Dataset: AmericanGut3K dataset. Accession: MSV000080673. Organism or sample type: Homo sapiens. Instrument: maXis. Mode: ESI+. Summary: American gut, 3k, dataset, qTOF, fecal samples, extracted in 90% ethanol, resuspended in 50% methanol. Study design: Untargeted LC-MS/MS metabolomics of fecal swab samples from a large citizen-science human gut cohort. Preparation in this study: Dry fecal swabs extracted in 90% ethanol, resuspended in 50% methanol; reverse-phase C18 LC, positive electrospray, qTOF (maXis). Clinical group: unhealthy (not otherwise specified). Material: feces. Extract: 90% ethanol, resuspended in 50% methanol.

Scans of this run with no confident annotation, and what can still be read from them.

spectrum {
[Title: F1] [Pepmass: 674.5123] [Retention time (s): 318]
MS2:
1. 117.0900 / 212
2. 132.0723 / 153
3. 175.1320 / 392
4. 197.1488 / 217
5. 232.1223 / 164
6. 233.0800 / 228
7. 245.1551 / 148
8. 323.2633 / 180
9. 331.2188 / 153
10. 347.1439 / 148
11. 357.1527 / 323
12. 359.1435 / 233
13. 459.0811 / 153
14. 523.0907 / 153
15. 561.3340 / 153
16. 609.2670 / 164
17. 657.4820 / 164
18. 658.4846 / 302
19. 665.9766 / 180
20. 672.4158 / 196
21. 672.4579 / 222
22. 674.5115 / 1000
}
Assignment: Tentative composition C44H68NO4+. Another ion of the same compound would help confirm this.

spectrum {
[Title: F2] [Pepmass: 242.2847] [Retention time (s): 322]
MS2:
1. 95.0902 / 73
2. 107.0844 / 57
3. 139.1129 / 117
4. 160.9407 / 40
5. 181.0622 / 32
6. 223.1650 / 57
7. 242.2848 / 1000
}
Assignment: Tentative composition C16H36N+.

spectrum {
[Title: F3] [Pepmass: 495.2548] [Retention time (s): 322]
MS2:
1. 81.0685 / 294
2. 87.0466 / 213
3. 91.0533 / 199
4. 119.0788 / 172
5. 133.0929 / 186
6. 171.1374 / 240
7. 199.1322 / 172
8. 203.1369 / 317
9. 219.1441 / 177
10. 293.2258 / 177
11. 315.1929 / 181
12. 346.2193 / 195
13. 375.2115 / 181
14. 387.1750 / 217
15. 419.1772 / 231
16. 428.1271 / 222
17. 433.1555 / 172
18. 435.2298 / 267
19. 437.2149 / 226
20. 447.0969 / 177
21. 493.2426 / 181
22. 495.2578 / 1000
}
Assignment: Tentative composition C24H40NaO9+. A better scan would help confirm this.

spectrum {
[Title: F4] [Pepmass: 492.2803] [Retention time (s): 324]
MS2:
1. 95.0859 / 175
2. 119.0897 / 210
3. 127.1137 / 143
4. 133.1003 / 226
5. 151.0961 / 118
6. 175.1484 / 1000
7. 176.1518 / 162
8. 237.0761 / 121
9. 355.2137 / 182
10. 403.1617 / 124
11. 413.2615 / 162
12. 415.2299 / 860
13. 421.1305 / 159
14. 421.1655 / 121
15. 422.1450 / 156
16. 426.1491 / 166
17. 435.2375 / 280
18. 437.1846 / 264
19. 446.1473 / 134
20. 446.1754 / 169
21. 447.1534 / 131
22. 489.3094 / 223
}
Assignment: Ion formula C23H42NO10+; adduct and structure open. A better scan would help confirm this.

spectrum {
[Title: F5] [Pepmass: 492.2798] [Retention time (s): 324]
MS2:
1. 133.1029 / 148
2. 175.1483 / 1000 (C13H19+)
3. 176.1611 / 85
4. 246.1044 / 65
5. 293.2051 / 57
6. 295.1921 / 67
7. 355.2196 / 128
8. 403.1194 / 54
9. 413.2597 / 143
10. 415.2305 / 473 (C21H35O8+ (C2H7NO2 lost))
11. 416.2397 / 126 (C21H36O8+•)
12. 420.1783 / 122
13. 426.1420 / 152
14. 427.1051 / 70
15. 442.1935 / 74
16. 443.2073 / 77
17. 444.1483 / 156
18. 445.1039 / 97
19. 445.1651 / 58
20. 448.1937 / 58
21. 449.1528 / 55
22. 489.3404 / 81
}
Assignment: Tentative composition C23H42NO10+. A better scan would help confirm this.

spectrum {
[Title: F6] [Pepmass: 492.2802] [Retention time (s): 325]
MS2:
1. 105.0706 / 95 (C8H9+)
2. 121.0667 / 44
3. 121.0959 / 70
4. 133.1010 / 158 (C10H13+)
5. 173.1303 / 50
6. 175.1482 / 1000 (C13H19+)
7. 176.1507 / 68
8. 233.1888 / 60 (C16H25O+)
9. 235.1697 / 59 (C15H23O2+)
10. 295.1862 / 81
11. 342.1410 / 47 (C12H24NO10+)
12. 355.2153 / 207 (C22H29NO3+•)
13. 402.1747 / 44
14. 415.2307 / 399 (C21H35O8+ (C2H7NO2 lost))
15. 416.2027 / 81
16. 416.2318 / 54
17. 421.1338 / 114
18. 426.1441 / 76
19. 428.1772 / 47
20. 444.1059 / 44
21. 444.1430 / 149
22. 492.2743 / 58 (C23H42NO10+ (precursor))
}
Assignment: Tentative composition C23H42NO10+. A better scan would help confirm this.

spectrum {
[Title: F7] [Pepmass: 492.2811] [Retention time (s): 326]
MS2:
1. 93.0701 / 69 (C7H9+)
2. 119.0853 / 111 (C9H11+)
3. 120.0891 / 47
4. 133.1009 / 88 (C10H13+)
5. 147.1157 / 53 (C11H15+)
6. 175.1486 / 1000 (C13H19+)
7. 176.1507 / 142
8. 235.1674 / 67 (C15H23O2+)
9. 355.2106 / 70 (C19H31O6+)
10. 415.2351 / 502
11. 416.2361 / 109
12. 419.1786 / 53
13. 420.1785 / 113
14. 426.1385 / 131
15. 435.2347 / 59
16. 437.1832 / 50
17. 442.1954 / 48
18. 444.1560 / 70
19. 445.1610 / 62
20. 490.2588 / 46
}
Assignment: Likely formula C23H38O10 ([M+NH4]+, ion C23H42NO10+). A better scan would help confirm this.

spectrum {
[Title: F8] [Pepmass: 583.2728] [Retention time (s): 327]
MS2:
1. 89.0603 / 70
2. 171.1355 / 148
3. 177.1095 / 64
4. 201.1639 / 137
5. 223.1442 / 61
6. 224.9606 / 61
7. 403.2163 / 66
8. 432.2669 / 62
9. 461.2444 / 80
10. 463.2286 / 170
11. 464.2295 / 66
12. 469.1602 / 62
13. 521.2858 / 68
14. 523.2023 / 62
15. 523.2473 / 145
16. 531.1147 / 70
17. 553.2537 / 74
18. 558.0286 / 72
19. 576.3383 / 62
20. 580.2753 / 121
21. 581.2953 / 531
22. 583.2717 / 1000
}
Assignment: Tentative composition C27H44NaO12+. A better scan would help confirm this.

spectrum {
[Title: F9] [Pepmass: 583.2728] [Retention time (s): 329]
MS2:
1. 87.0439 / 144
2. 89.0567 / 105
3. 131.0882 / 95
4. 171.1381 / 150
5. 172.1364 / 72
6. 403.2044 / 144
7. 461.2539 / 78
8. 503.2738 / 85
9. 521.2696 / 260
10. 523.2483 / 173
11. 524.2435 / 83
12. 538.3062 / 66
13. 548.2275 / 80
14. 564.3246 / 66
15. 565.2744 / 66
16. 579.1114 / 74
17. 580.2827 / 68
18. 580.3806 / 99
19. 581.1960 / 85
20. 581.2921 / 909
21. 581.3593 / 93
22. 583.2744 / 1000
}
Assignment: Tentative composition C27H44NaO12+.

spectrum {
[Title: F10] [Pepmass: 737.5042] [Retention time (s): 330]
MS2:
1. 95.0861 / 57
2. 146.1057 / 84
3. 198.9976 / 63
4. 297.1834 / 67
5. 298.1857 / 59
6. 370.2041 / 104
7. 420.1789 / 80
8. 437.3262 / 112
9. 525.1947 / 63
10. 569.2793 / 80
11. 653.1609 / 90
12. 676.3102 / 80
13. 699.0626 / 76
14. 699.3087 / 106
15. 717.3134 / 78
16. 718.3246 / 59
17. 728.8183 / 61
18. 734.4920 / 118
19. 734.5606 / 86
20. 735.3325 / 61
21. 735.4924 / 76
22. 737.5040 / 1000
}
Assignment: Tentative composition C36H74NaO13+. Another ion of the same compound would help confirm this.

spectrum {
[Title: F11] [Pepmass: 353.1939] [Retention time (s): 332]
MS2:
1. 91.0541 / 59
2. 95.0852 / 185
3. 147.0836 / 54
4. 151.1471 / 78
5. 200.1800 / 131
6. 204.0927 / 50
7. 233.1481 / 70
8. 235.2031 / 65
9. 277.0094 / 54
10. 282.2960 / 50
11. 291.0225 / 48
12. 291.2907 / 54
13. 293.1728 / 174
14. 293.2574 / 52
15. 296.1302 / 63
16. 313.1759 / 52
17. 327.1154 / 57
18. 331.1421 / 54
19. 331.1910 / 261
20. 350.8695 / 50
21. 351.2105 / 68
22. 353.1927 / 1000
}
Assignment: Tentative composition C17H30NaO6+.

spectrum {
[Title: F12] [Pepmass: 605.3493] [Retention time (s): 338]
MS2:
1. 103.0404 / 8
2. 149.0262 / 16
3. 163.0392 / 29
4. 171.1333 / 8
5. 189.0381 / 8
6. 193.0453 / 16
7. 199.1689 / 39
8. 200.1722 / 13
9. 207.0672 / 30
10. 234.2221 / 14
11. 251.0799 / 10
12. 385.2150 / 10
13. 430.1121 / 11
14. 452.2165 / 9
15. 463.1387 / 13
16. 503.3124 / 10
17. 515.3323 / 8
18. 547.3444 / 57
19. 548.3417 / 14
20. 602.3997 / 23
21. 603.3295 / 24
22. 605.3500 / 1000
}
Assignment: Ion formula C28H54NaO12+; adduct and structure open. A better scan would help confirm this.

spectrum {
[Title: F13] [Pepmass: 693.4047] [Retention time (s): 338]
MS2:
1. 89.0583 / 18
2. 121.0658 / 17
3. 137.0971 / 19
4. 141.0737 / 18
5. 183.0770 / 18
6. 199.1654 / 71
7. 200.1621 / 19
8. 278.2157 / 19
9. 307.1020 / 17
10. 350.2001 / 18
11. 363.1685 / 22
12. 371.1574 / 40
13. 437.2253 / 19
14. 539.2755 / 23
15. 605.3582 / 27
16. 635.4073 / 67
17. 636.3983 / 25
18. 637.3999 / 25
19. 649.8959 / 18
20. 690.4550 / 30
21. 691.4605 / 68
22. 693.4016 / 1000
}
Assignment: Tentative composition C32H62NaO14+. Another ion of the same compound would help confirm this.

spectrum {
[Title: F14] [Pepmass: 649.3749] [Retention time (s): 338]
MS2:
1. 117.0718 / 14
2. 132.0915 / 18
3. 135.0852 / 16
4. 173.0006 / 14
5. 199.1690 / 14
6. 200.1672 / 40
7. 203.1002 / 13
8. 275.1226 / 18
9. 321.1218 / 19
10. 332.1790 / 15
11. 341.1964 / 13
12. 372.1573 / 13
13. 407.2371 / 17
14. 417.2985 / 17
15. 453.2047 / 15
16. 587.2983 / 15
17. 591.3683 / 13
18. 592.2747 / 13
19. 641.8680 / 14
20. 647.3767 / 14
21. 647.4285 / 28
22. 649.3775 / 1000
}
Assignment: Tentative composition C30H58NaO13+. A better scan would help confirm this.

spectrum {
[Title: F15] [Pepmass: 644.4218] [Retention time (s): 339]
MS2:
1. 199.1698 / 1000 (C12H23O2+)
2. 200.1717 / 108
3. 212.0801 / 53
4. 227.1988 / 84 (C14H27O2+)
5. 229.1038 / 49
6. 243.1948 / 78 (C14H27O3+)
7. 249.0489 / 57
8. 325.2860 / 57
9. 338.1458 / 52 (C13H24NO9+)
10. 371.1556 / 59 (C14H27O11+)
11. 515.3007 / 46
12. 557.2906 / 46
13. 591.3630 / 46
14. 622.0414 / 46
15. 626.3553 / 73
16. 627.3950 / 105 (C30H59O13+ (NH3 lost))
17. 629.4011 / 46
18. 634.3513 / 53
19. 636.3878 / 50
20. 641.3024 / 88
21. 642.3976 / 63
22. 644.4205 / 726 (C30H62NO13+ (precursor))
}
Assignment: Tentative composition C30H62NO13+.

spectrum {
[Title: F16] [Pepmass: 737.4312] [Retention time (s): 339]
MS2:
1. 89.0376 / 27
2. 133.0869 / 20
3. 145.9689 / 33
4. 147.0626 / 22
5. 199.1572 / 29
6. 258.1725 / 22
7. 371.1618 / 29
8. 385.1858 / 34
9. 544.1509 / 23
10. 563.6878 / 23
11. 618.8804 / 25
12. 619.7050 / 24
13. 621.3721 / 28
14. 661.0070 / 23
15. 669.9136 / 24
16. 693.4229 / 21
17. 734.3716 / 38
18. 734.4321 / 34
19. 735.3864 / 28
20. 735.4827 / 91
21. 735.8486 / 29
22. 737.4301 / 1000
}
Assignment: Tentative composition C34H66NaO15+. Another ion of the same compound would help confirm this.

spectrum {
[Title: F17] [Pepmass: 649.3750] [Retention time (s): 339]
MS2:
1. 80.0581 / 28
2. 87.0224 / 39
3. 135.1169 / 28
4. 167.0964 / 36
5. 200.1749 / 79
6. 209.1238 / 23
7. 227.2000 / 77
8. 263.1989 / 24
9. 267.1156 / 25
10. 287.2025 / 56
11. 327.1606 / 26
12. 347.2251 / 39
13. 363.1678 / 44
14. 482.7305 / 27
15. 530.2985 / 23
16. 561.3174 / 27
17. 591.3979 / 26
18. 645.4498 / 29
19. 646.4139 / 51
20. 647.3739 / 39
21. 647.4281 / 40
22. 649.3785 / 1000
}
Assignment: Tentative composition C30H58NaO13+. A better scan would help confirm this.

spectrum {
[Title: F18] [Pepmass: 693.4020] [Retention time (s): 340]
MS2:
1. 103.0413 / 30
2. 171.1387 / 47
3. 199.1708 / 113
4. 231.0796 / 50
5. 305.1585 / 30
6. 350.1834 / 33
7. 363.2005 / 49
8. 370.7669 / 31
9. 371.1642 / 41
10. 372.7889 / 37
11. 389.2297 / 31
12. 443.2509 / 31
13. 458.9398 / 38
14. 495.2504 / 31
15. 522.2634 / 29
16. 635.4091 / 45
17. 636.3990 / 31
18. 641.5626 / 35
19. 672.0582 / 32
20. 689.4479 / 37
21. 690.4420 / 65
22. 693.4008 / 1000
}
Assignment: Tentative composition C32H62NaO14+. Another ion of the same compound would help confirm this.

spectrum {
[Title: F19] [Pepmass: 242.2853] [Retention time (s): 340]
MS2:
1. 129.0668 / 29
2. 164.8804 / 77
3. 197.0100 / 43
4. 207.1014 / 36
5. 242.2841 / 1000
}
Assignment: Tentative composition C16H36N+.

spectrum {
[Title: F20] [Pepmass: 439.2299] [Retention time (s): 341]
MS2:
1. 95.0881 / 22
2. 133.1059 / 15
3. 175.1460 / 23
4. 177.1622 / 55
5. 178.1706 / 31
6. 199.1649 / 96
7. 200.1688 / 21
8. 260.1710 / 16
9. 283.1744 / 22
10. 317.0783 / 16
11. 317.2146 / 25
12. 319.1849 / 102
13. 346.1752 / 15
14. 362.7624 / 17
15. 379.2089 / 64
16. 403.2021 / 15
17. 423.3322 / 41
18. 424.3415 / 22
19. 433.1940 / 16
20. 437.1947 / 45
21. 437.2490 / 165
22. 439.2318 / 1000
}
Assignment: Ion formula C21H36NaO8+; adduct and structure open. A better scan would help confirm this.

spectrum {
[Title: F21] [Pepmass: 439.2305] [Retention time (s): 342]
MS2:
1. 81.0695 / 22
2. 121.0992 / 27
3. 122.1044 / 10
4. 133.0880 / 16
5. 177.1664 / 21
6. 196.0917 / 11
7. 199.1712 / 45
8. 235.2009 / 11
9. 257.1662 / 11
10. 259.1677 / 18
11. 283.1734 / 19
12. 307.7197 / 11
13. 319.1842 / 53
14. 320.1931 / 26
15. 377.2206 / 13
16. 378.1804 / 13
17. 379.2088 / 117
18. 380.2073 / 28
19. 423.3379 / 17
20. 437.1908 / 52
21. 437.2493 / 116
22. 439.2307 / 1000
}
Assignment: Tentative composition C21H36NaO8+.

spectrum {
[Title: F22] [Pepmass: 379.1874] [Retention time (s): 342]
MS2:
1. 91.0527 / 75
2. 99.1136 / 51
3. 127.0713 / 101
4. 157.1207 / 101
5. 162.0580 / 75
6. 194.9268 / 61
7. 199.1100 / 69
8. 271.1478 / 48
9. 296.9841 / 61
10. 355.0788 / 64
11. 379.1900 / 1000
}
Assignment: Likely formula C22H28O4 ([M+Na]+, ion C22H28NaO4+).
